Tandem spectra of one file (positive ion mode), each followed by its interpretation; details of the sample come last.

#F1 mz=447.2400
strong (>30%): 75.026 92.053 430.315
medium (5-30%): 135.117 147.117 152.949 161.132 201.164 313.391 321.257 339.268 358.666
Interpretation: By mass alone: 161.132 C12H17+, 147.117 C11H15+, 135.117 C10H15+. tR 5.3 min.

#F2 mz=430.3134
strong (>30%): 75.026 [C3H7S+] 430.313 [C27H44NOS+ precursor]
medium (5-30%): 81.070 [C6H9+] 92.053 [C3H10NS+] 95.086 [C7H11+] 105.070 [C8H9+] 107.085 [C8H11+] 121.101 [C9H13+] 133.101 [C10H13+] 135.116 [C10H15+] 147.117 [C11H15+] 159.117 [C12H15+] 161.132 [C12H17+] 174.095 [C8H16NOS+] 175.149 [C13H19+] 201.164 [C15H21+] 215.180 [C16H23+] 339.266
Interpretation: Likely formula C27H47NO3S ([M+H-2H2O]+, ion C27H44NOS+). Estimated probability 0.81. tR 5.3 min.
Possible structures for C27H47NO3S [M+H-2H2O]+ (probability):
- 24% CSCCNC(=O)CCC(C)C1CCC2C3C(O)CC4CC(O)CCC4(C)C3CCC12C
- 11% CSCCNC(=O)CCC(C)C1CCC2C3CC(O)C4CC(O)CCC4(C)C3CCC12C (in silico)
- 4% CSCCNC(=O)CCC(C)C1CCC2C3CCC4CC(O)CCC4(C)C3CC(O)C12C
- 61% none of these

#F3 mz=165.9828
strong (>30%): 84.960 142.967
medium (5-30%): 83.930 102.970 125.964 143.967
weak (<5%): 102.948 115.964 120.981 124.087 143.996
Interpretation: Likely inorganic or metal-containing ion. Estimated probability 0.80. tR 5.3 min.

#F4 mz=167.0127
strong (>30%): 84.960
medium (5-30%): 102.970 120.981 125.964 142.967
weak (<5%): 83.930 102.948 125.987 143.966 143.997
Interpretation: Likely inorganic or metal-containing ion. Estimated probability 0.80. tR 5.3 min.

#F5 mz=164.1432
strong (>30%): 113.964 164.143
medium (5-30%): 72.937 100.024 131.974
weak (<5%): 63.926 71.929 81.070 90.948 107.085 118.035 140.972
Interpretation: The ion is C11H18N+. Another ion of the same compound would help confirm this. tR 5.3 min.

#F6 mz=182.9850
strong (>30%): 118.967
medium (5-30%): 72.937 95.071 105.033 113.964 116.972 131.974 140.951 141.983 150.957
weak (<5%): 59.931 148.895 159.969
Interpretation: Likely inorganic or metal-containing ion. Estimated probability 0.80. tR 5.4 min.

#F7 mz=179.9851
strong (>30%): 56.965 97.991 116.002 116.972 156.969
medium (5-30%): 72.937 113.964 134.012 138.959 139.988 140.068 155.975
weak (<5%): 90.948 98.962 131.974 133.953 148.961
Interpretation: Likely inorganic or metal-containing ion. Estimated probability 0.80. tR 5.4 min.

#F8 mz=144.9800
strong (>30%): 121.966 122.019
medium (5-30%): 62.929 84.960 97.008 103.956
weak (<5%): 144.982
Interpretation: Likely inorganic or metal-containing ion. Estimated probability 0.80. tR 5.5 min.

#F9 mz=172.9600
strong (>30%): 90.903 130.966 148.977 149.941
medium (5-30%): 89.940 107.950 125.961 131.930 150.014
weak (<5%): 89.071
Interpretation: Likely inorganic or metal-containing ion. Estimated probability 0.80. tR 5.5 min.

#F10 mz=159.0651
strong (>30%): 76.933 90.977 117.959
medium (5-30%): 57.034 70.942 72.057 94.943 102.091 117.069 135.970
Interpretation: Likely inorganic or metal-containing ion. This scan alone may not settle the call. Estimated probability 0.78. tR 5.5 min.

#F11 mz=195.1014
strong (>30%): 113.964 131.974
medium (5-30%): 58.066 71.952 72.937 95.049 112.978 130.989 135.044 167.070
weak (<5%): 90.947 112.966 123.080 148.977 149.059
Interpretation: Likely formula C11H14O3 ([M+H]+, ion C11H15O3+). Some main peaks are unassigned, so the spectrum may be mixed. tR 5.5 min.

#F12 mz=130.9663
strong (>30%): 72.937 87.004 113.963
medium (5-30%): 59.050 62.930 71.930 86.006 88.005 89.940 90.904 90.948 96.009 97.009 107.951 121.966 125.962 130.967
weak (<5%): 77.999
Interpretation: Likely inorganic or metal-containing ion. Estimated probability 0.80. tR 5.6 min.

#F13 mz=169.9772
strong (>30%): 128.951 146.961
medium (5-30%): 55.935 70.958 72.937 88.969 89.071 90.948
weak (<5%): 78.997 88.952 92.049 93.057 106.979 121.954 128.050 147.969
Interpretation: Likely inorganic or metal-containing ion. Estimated probability 0.80. tR 5.6 min.

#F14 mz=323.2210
strong (>30%): 123.044 [C7H7O2+] 305.211 [C19H29O3+ loss of H2O]
medium (5-30%): 163.076 [C10H11O2+] 286.060
Interpretation: Likely formula C19H30O4 ([M+H]+, ion C19H31O4+). Estimated probability 0.89. tR 5.7 min.
Possible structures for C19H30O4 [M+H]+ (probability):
- 24% 1-(3,5-dihydroxyphenyl)-12-hydroxytridecan-2-one, CC(O)CCCCCCCCCC(=O)Cc1cc(O)cc(O)c1
- 6% 13-(3,5-dihydroxyphenyl)-12-hydroxytridecan-6-one, CCCCCC(=O)CCCCCC(O)Cc1cc(O)cc(O)c1
- 70% none of these

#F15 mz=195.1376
strong (>30%): 81.070 [C6H9+] 113.964 131.974 135.117 [C10H15+ loss of C2H4O2]
medium (5-30%): 71.952 72.937 79.054 [C6H7+] 93.070 [C7H9+] 95.085 [C7H11+] 107.085 [C8H11+ loss of C4H8O2] 121.101 [C9H13+ loss of C3H6O2] 133.101 [C10H13+ loss of C2H6O2] 135.044 136.120 149.132 [C11H17+ loss of CH2O2] 159.117 [C12H15+ loss of 2 H2O] 177.127 [C12H17O+ loss of H2O] 195.138 [C12H19O2+ precursor]
Interpretation: Likely formula C12H18O2 ([M+H]+, ion C12H19O2+). Class: Lactones. Estimated probability 0.96. tR 5.7 min.

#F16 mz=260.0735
strong (>30%): 245.050 [C13H11NO2S+•] 260.074 [C14H14NO2S+ precursor]
medium (5-30%): 225.132 246.054
weak (<5%): 95.085 119.085 133.101 147.117 161.132 201.163 216.127 225.164 228.048 237.142
Interpretation: Tentative composition C14H14NO2S+. Estimated probability 0.53. tR 5.7 min.

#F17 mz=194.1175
strong (>30%): 135.044 [C8H7O2+ loss of C3H9N] 194.117 [C11H16NO2+ precursor]
medium (5-30%): 58.066 [C3H8N+] 71.952 81.070 [C6H9+] 93.070 [C7H9+] 111.968 112.967 112.978 129.978 130.989 133.101 [C10H13+ loss of CH3NO2] 135.117 [C10H15+ loss of CHNO2]
weak (<5%): 70.942 107.085 [C8H11+ loss of C3H5NO2] 148.977 149.132 177.128
Interpretation: Likely formula C11H16NO2 ([M]+, ion C11H16NO2+). Estimated probability 0.78. tR 5.8 min.
Possible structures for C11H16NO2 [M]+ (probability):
- 48% (4-carboxyphenyl)methyl-trimethylazanium, C[N+](C)(C)Cc1ccc(C(=O)O)cc1
- 3% (3-carboxyphenyl)methyl-trimethylazanium, C[N+](C)(C)Cc1cccc(C(=O)O)c1
- 49% none of these

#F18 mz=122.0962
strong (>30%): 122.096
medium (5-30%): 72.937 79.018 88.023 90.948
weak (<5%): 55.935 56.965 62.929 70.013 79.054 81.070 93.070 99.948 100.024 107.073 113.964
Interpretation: The ion is C8H12N+. This scan alone may not settle the call. tR 5.8 min.

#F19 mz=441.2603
strong (>30%): 98.984 [H4O4P+] 155.010 [C3H8O5P+]
medium (5-30%): 69.070 [C5H9+] 83.085 [C6H11+] 97.101 [C7H13+] 173.021 [C3H10O6P+] 229.047 [C6H14O7P+]
weak (<5%): 57.034 57.070 111.117
Interpretation: A weak lead: LPG O-14:1, C20H41O8P, [M+H]+. Estimated probability 0.64. tR 5.9 min.

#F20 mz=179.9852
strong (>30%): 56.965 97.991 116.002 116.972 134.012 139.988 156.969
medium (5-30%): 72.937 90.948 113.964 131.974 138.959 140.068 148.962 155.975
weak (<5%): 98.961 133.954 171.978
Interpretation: Likely inorganic or metal-containing ion. Estimated probability 0.80. tR 5.9 min.

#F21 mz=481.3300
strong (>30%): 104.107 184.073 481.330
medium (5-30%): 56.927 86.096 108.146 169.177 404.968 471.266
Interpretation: By mass alone: 104.107 C5H14NO+, 86.096 C5H12N+. Commonly read as 104.107 (choline), though other structures fit. tR 5.9 min.

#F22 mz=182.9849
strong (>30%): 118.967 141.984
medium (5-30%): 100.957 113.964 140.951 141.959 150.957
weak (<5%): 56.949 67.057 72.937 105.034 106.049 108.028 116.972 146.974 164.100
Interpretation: Likely inorganic or metal-containing ion. Estimated probability 0.80. tR 6.0 min.

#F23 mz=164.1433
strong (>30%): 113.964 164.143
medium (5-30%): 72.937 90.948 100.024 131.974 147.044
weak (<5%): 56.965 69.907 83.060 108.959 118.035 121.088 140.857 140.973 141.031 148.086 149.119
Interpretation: Likely inorganic or metal-containing ion. Estimated probability 0.80. tR 6.0 min.

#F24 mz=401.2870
strong (>30%): 115.037 [C3H8NaO3+] 401.287 [C20H42NaO6+ precursor]
weak (<5%): 110.147 383.332
Interpretation: Likely formula C20H42O6 ([M+Na]+, ion C20H42NaO6+). This scan alone may not settle the call. Estimated probability 0.80. tR 6.0 min.

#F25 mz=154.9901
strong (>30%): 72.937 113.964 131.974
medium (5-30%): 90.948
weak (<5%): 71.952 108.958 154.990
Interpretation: Likely inorganic or metal-containing ion. Estimated probability 0.80. tR 6.0 min.

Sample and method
Organism or sample type: Rattus
MS platform: Q Exactive
Study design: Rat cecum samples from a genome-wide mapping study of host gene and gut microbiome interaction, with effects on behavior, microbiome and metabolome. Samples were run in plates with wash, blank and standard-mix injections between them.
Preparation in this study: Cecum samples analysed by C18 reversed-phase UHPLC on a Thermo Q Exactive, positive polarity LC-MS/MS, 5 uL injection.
Material: cecum
Method: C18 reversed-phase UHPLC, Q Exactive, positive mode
Project: SEED - Rat Cecum
